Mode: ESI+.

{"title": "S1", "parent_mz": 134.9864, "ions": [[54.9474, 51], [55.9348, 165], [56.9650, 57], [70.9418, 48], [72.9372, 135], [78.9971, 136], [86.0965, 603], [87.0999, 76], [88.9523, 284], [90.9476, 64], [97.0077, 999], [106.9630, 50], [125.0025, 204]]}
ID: Reads as inorganic or metal-containing ion. This scan alone may not settle the call. Eluted at 157 s. Collision energy 40.

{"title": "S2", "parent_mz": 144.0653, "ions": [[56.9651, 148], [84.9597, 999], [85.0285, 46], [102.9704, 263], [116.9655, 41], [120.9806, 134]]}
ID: Composition C6H10NO3+; not identified further. This ion alone may not settle the call. Some main peaks are unassigned, so the spectrum may be mixed. The spectrum may be mixed. Eluted at 152 s. Collision energy 40.

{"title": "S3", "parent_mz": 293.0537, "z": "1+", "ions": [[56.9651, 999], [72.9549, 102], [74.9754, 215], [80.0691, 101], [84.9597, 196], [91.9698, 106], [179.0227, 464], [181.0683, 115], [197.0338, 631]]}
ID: Reads as inorganic or metal-containing ion. Eluted at 142 s. Collision energy 40.

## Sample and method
Species: Canis lupus familiaris
Acquired on: Thermo Q Exactive Orbitrap
Material: serum
Run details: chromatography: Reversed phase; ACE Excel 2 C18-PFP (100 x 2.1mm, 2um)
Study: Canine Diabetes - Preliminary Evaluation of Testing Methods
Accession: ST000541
